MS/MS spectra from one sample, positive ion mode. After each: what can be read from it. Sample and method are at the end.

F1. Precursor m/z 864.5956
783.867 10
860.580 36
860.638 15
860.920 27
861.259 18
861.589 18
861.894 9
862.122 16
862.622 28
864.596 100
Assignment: Unknown. RT = 9.8 min

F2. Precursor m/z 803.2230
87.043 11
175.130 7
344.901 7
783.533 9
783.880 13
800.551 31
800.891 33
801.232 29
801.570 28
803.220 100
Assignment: By mass alone: 87.043 C4H7O2+. RT = 10.1 min

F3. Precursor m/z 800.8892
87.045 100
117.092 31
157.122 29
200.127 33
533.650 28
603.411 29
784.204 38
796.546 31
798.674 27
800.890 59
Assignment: By mass alone: 157.122 C9H17O2+, 117.092 C6H13O2+. RT = 10.1 min

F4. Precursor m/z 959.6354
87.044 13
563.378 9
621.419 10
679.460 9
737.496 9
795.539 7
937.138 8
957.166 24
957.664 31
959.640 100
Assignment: By mass alone: 87.044 C4H7O2+. RT = 9.9 min

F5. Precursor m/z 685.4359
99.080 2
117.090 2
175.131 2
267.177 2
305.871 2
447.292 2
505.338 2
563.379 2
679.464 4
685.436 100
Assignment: Tentative composition C42H63NaO4P+. This ion alone may not settle the call. RT = 10.3 min

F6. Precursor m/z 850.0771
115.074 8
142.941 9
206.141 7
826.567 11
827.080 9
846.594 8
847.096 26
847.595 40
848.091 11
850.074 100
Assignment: Unknown. RT = 9.8 min

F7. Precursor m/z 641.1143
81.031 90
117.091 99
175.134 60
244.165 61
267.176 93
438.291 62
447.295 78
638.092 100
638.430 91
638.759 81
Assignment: Tentative composition C30H25O16+. This scan alone may not settle the call. Some main peaks are unassigned, so the spectrum may be mixed. RT = 9.7 min

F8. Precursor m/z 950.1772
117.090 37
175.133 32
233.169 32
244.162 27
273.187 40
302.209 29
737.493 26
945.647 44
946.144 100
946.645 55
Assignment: Unknown. RT = 9.7 min

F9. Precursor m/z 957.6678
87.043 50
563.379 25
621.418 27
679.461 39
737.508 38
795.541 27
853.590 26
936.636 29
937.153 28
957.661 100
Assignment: By mass alone: 87.043 C4H7O2+. RT = 9.9 min

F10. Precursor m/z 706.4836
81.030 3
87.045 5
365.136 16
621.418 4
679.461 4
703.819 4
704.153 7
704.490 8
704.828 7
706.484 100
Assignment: By mass alone: 87.045 C4H7O2+. RT = 10.5 min

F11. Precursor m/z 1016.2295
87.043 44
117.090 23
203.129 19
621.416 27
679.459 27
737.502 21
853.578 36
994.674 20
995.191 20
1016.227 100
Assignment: By mass alone: 87.043 C4H7O2+. RT = 10.2 min

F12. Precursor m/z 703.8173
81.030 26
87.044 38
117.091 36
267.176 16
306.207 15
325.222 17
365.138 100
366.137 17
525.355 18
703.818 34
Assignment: By mass alone: 117.091 C6H13O2+, 87.044 C4H7O2+. RT = 10.4 min

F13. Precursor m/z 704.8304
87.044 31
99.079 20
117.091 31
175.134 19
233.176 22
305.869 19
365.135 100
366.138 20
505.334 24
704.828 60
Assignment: By mass alone: 117.091 C6H13O2+, 87.044 C4H7O2+. RT = 10.5 min

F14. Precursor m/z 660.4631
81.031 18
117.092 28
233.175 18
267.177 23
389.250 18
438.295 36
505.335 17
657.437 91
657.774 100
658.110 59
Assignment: By mass alone: 117.092 C6H13O2+. RT = 9.9 min

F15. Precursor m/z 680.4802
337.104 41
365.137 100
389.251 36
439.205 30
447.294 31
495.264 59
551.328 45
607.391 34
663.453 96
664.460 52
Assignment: Tentative composition C42H67NO4P+. RT = 10.3 min

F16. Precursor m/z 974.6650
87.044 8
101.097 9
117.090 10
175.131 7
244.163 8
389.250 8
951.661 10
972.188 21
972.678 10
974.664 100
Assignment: By mass alone: 87.044 C4H7O2+. RT = 9.9 min

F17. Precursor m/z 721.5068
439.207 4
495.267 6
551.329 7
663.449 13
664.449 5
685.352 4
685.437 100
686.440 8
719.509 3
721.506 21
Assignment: Tentative composition C44H70N2O4P+. This ion alone may not settle the call. Some main peaks are unassigned, so the spectrum may be mixed. RT = 10.3 min

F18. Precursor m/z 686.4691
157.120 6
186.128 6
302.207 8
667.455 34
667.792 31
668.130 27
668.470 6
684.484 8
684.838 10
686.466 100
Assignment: Tentative composition C34H64N5O9+. This scan alone may not settle the call. RT = 10.1 min

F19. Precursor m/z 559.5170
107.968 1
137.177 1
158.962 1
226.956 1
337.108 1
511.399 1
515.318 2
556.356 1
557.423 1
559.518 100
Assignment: The ion is C34H68N2NaO2+. This ion alone may not settle the call. RT = 10.4 min

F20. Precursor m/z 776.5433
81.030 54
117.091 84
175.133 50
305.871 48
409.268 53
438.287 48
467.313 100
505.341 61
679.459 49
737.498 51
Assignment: No annotation. RT = 9.8 min

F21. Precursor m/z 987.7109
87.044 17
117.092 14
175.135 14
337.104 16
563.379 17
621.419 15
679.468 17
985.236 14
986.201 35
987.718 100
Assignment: By mass alone: 117.092 C6H13O2+, 87.044 C4H7O2+. RT = 9.9 min

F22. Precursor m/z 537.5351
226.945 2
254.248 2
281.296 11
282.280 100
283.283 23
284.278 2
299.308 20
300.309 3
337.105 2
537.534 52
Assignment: [M+H]+ of C34H68N2O2; a weak lead is N-[2-(hexadecanoylamino)ethyl]hexadecanamide, CCCCCCCCCCCCCCCC(=O)NCCNC(=O)CCCCCCCCCCCCCCC or something close to it. This scan alone may not settle the call. Confidence 0.70. RT = 10.4 min.
Chance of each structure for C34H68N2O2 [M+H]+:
  N-[2-(hexadecanoylamino)ethyl]hexadecanamide, CCCCCCCCCCCCCCCC(=O)NCCNC(=O)CCCCCCCCCCCCCCC: 0.70
  not listed: 0.30
Fragment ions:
  537.534 C34H69N2O2+ (precursor)
  282.280 C18H36NO+
  281.296 C18H37N2+

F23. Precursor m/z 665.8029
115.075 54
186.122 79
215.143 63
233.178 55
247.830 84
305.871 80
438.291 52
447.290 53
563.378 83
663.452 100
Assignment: Reads as inorganic or metal-containing ion. This scan alone may not settle the call. Confidence 0.77. RT = 9.9 min

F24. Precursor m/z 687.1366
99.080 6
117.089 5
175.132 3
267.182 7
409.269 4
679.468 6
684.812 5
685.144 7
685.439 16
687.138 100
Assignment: By mass alone: 99.080 C6H11O+. RT = 10.2 min

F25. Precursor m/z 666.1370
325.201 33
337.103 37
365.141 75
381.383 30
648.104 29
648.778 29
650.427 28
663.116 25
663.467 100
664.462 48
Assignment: Reads as inorganic or metal-containing ion. This scan alone may not settle the call. Confidence 0.71. RT = 9.8 min

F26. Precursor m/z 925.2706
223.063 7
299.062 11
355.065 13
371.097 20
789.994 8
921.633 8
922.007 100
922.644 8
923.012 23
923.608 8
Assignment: Reads as siloxane background ion. This scan alone may not settle the call. Confidence 0.93. RT = 9.9 min

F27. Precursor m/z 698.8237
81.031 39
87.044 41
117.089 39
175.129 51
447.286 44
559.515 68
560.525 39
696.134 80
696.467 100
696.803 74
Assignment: By mass alone: 87.044 C4H7O2+. RT = 10.5 min

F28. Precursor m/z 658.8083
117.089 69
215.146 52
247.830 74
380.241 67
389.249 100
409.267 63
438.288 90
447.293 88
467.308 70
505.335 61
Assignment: Unknown. RT = 10.0 min

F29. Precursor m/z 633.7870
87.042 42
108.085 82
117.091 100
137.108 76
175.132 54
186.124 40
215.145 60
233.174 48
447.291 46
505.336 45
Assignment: By mass alone: 137.108 C8H13N2+. RT = 9.8 min

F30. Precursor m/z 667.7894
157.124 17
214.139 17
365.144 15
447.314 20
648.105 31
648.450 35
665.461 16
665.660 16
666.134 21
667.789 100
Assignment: Reads as inorganic or metal-containing ion. This scan alone may not settle the call. Confidence 0.77. RT = 9.8 min

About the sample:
Sample origin: Homo sapiens
Mass spectrometer: maXis
Preparation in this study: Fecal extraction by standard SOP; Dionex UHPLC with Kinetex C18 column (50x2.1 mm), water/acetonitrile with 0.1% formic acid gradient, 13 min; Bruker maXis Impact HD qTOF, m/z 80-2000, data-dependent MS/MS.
Material: feces
Dataset: Danone fermentation study
